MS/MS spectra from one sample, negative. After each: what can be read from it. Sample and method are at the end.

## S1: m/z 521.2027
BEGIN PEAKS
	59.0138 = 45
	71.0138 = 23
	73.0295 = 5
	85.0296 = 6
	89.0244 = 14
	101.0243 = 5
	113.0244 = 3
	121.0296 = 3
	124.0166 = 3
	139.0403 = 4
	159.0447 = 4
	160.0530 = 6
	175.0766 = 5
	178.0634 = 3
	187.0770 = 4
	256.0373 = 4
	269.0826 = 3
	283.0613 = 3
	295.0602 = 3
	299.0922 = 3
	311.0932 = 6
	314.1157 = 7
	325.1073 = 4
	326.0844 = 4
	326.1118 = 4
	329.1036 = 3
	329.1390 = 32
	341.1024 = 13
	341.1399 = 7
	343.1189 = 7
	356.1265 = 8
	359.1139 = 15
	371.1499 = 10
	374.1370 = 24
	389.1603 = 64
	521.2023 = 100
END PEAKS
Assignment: [M-H]- of C26H34O11; a weak lead is COc1cc2c(cc1O)C(c1cc(OC)c(O)c(OC)c1)C(COC1OCC(O)C(O)C1O)C(CO)C2 or something close to it. Class: Lignan glycosides. Confidence 0.50. CE 27.5.
Peak assignments: 59.0138 = C2H3O2- | 71.0138 = C3H3O2- | 73.0295 = C3H5O2- | 85.0296 = C4H5O2- | 89.0244 = C3H5O3- | 101.0243 = C4H5O3- | 113.0244 = C5H5O3- | 121.0296 = C7H5O2- | 139.0403 = C7H7O3- | 159.0447 = C10H7O2- | 175.0766 = C11H11O2- | 187.0770 = C12H11O2- | 269.0826 = C16H13O4- | 283.0613 = C16H11O5- | 299.0922 = C17H15O5- | 311.0932 = C18H15O5- | 314.1157 = C18H18O5-• | 325.1073 = C19H17O5- | 329.1036 = C18H17O6- | 329.1390 = C19H21O5- | 341.1024 = C19H17O6- | 341.1399 = C20H21O5- | 343.1189 = C19H19O6- | 356.1265 = C20H20O6-• | 359.1139 = C19H19O7- | 371.1499 = C21H23O6- | 374.1370 = C20H22O7-• | 389.1603 = C21H25O7- | 521.2023 = C26H33O11- precursor

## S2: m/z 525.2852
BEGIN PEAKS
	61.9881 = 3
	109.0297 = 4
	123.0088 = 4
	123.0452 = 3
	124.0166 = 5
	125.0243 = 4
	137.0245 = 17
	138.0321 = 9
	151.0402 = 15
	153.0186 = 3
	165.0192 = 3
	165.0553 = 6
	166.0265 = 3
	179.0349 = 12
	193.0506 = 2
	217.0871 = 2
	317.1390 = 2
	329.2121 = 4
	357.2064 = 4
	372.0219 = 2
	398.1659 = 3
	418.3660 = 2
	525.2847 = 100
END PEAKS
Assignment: Tentative composition C31H41O7-. Confidence 0.81. CE 27.5.
Peak assignments: 109.0297 = C6H5O2- | 123.0452 = C7H7O2- | 124.0166 = C6H4O3-• | 125.0243 = C6H5O3- | 137.0245 = C7H5O3- | 138.0321 = C7H6O3-• | 151.0402 = C8H7O3- | 153.0186 = C7H5O4- | 165.0192 = C8H5O4- | 165.0553 = C9H9O3- | 166.0265 = C8H6O4-• | 179.0349 = C9H7O4- | 193.0506 = C10H9O4- | 217.0871 = C13H13O3- | 317.1390 = C18H21O5- | 329.2121 = C21H29O3- | 357.2064 = C22H29O4- | 525.2847 = C31H41O7- precursor

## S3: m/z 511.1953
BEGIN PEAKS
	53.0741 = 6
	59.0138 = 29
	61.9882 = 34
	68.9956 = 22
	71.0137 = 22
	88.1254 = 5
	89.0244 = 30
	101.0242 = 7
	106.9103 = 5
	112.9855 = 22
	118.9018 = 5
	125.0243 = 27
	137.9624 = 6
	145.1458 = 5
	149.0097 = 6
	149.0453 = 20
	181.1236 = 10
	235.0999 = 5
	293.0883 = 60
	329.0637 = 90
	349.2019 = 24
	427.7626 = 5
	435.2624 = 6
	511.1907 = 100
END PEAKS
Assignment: By mass alone: 145.1458 C6H17N4-, 125.0243 C6H5O3-, 101.0242 C4H5O3-, 89.0244 C3H5O3-, 71.0137 C3H3O2-, 59.0138 C2H3O2-. Possible markers: 89.0244 (lactate). CE 27.5.

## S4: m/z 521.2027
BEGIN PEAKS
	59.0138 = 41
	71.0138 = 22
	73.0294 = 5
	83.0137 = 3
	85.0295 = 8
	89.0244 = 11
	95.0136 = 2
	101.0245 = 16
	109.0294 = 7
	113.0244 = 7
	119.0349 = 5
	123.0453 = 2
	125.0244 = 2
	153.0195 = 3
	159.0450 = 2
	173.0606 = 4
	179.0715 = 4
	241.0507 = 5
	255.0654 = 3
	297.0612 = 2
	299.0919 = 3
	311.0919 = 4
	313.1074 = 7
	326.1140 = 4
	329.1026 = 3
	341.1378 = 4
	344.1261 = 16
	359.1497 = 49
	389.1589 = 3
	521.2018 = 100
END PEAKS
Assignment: Likely Isolariciresinol 9-O-glucoside, COc1cc(C2c3cc(O)c(OC)cc3CC(COC3OC(CO)C(O)C(O)C3O)C2CO)ccc1O or a close isomer (C26H34O11, [M-H]-). Confidence 0.89. CE 27.5.
Peak assignments: 59.0138 = C2H3O2- | 71.0138 = C3H3O2- | 73.0294 = C3H5O2- | 83.0137 = C4H3O2- | 85.0295 = C4H5O2- | 89.0244 = C3H5O3- | 95.0136 = C5H3O2- | 101.0245 = C4H5O3- | 109.0294 = C6H5O2- | 113.0244 = C5H5O3- | 119.0349 = C4H7O4- | 123.0453 = C7H7O2- | 125.0244 = C6H5O3- | 153.0195 = C7H5O4- | 159.0450 = C10H7O2- | 173.0606 = C11H9O2- | 179.0715 = C10H11O3- | 241.0507 = C14H9O4- | 255.0654 = C15H11O4- | 297.0612 = C13H13O8- | 299.0919 = C17H15O5- | 311.0919 = C18H15O5- | 313.1074 = C18H17O5- | 329.1026 = C18H17O6- | 344.1261 = C19H20O6-• | 359.1497 = C20H23O6- | 521.2018 = C26H33O11- precursor
Ranked candidates for C26H34O11 [M-H]-: 9% Isolariciresinol 9-O-glucoside, COc1cc(C2c3cc(O)c(OC)cc3CC(COC3OC(CO)C(O)C(O)C3O)C2CO)ccc1O | 6% Isolariciresinol 9'-O-glucoside, COc1cc(C2c3cc(O)c(OC)cc3CC(CO)C2COC2OC(CO)C(O)C(O)C2O)ccc1O | 85% other

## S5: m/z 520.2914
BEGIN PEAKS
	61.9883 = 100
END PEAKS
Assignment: Tentative composition C28H42NO8-. Confidence 0.64. CE 27.5.

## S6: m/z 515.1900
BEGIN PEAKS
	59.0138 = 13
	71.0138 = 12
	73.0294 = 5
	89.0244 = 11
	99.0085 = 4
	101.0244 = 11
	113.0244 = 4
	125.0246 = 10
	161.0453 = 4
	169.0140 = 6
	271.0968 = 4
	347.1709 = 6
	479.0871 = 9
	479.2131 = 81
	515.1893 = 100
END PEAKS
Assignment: Mass differences fit HCl to 479.2131. By mass alone: 125.0246 C6H5O3-, 101.0244 C4H5O3-, 99.0085 C4H3O3-, 89.0244 C3H5O3-, 73.0294 C3H5O2-, 71.0138 C3H3O2-, 59.0138 C2H3O2-. CE 27.5.

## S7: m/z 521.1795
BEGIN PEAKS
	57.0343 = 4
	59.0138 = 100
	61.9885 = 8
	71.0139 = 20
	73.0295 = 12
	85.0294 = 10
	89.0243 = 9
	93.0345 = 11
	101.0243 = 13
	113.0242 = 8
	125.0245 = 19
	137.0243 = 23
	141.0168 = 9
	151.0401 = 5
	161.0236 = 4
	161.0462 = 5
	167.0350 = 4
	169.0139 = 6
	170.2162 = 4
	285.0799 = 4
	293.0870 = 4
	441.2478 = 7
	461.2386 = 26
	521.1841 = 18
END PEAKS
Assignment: By mass alone: 125.0245 C6H5O3-, 113.0242 C5H5O3-, 101.0243 C4H5O3-, 93.0345 C6H5O-, 89.0243 C3H5O3-, 85.0294 C4H5O2-, 73.0295 C3H5O2-, 71.0139 C3H3O2-, 59.0138 C2H3O2-. CE 27.5.

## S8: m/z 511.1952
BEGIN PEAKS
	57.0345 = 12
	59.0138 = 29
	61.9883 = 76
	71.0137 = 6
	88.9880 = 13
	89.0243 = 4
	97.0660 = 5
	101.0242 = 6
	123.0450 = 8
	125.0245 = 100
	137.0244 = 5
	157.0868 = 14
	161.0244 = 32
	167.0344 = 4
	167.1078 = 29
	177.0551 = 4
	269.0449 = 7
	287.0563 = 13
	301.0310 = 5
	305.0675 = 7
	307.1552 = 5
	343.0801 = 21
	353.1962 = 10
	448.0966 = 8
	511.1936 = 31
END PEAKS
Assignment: By mass alone: 157.0868 C8H13O3-, 125.0245 C6H5O3-, 123.0450 C7H7O2-, 101.0242 C4H5O3-, 71.0137 C3H3O2-, 59.0138 C2H3O2-, 57.0345 C3H5O-. CE 27.5.

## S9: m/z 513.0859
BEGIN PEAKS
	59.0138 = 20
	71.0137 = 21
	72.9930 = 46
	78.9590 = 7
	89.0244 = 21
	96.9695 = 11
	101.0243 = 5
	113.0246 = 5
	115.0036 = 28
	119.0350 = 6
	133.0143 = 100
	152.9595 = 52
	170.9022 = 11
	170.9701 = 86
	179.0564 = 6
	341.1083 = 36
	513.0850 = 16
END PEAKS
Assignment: Tentative formulas, best first: C14H26O18P-, score 0.70. If C14H26O18P-: fragments: 341.1083 C12H21O11-, 179.0564 C6H11O6-, 170.9701 C2H4O7P-, 152.9595 C2H2O6P-, 133.0143 C4H5O5-, 119.0350 C4H7O4-, 115.0036 C4H3O4-, 113.0246 C5H5O3-, 101.0243 C4H5O3-, 96.9695 H2O4P-, 89.0244 C3H5O3-, 78.9590 O3P-, 72.9930 C2HO3-, 71.0137 C3H3O2-, 59.0138 C2H3O2-. CE 27.5.

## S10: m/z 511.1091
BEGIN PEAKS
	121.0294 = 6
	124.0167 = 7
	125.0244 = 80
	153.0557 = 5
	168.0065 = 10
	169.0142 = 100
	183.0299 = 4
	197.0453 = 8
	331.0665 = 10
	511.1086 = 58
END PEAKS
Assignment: Ion C22H23O14-, likely [M-H]- of C22H24O14; structure open. Class: Tannins. Confidence 0.97. CE 27.5.
Peak assignments: 121.0294 = C7H5O2- | 125.0244 = C6H5O3- | 153.0557 = C8H9O3- | 169.0142 = C7H5O5- | 183.0299 = C8H7O5- | 197.0453 = C9H9O5- | 331.0665 = C13H15O10- | 511.1086 = C22H23O14- precursor
Ranked candidates for C22H24O14 [M-H]-: 7% COc1cc(C(=O)O)cc(OC)c1OC1OC(COC(=O)c2cc(O)c(O)c(O)c2)C(O)C(O)C1O (in silico) | 5% COc1cc(C(=O)OC2OC(COC(=O)c3cc(O)c(O)c(O)c3)C(O)C(O)C2O)cc(OC)c1O (in silico) | 88% other

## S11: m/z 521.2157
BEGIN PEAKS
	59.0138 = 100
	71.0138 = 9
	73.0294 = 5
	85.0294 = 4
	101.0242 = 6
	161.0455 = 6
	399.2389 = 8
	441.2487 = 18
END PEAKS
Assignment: Tentative composition C24H38ClO10-. Confidence 0.57. CE 27.5.
Peak assignments: 59.0138 = C2H3O2- | 71.0138 = C3H3O2- | 73.0294 = C3H5O2- | 85.0294 = C4H5O2- | 101.0242 = C4H5O3- | 161.0455 = C6H9O5- | 399.2389 = C21H35O7- | 441.2487 = C23H37O8-

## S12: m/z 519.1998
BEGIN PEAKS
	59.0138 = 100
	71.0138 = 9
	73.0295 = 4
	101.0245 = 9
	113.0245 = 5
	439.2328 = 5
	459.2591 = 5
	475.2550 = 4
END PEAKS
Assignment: Tentative composition C24H36ClO10-. Confidence 0.51. CE 27.5.
Peak assignments: 59.0138 = C2H3O2- | 71.0138 = C3H3O2- | 73.0295 = C3H5O2- | 101.0245 = C4H5O3- | 113.0245 = C5H5O3- | 439.2328 = C23H35O8-

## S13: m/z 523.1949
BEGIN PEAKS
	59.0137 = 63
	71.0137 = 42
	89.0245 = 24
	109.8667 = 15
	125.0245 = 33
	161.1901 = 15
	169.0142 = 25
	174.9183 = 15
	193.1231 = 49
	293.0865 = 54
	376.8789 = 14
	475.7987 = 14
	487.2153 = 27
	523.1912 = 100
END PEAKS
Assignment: By mass alone: 125.0245 C6H5O3-, 89.0245 C3H5O3-, 71.0137 C3H3O2-, 59.0137 C2H3O2-. Possible markers: 89.0245 (lactate). CE 27.5.

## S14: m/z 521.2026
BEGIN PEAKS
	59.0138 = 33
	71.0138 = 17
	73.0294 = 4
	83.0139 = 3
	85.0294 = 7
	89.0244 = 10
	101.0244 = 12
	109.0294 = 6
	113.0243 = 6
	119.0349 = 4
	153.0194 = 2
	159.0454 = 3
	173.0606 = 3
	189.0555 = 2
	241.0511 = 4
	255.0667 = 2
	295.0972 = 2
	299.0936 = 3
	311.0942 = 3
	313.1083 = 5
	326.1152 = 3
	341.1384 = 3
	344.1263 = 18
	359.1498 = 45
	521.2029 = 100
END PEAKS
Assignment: Likely Isolariciresinol 9-O-glucoside, COc1cc(C2c3cc(O)c(OC)cc3CC(COC3OC(CO)C(O)C(O)C3O)C2CO)ccc1O or a close isomer (C26H34O11, [M-H]-). Confidence 0.89. CE 27.5.
Peak assignments: 59.0138 = C2H3O2- | 71.0138 = C3H3O2- | 73.0294 = C3H5O2- | 83.0139 = C4H3O2- | 85.0294 = C4H5O2- | 89.0244 = C3H5O3- | 101.0244 = C4H5O3- | 109.0294 = C6H5O2- | 113.0243 = C5H5O3- | 119.0349 = C4H7O4- | 153.0194 = C7H5O4- | 159.0454 = C10H7O2- | 173.0606 = C11H9O2- | 189.0555 = C11H9O3- | 241.0511 = C14H9O4- | 255.0667 = C15H11O4- | 295.0972 = C18H15O4- | 299.0936 = C17H15O5- | 313.1083 = C18H17O5- | 344.1263 = C19H20O6-• | 359.1498 = C20H23O6- | 521.2029 = C26H33O11- precursor
Ranked candidates for C26H34O11 [M-H]-: 9% Isolariciresinol 9-O-glucoside, COc1cc(C2c3cc(O)c(OC)cc3CC(COC3OC(CO)C(O)C(O)C3O)C2CO)ccc1O | 6% Isolariciresinol 9'-O-glucoside, COc1cc(C2c3cc(O)c(OC)cc3CC(CO)C2COC2OC(CO)C(O)C(O)C2O)ccc1O | 85% other

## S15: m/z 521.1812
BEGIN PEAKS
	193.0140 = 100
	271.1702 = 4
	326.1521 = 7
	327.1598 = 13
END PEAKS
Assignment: Tentative formulas, best first: C29H29O9-, score 0.87. Top candidate: [M-H]- of C29H30O9. If C29H29O9-: main product ions: 327.1598 C20H23O4-, 271.1702 C18H23O2-, 193.0140 C9H5O5-. CE 27.5.

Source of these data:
Source given for the study: Ardisia japonica
Instrument: Q Exactive
Dataset: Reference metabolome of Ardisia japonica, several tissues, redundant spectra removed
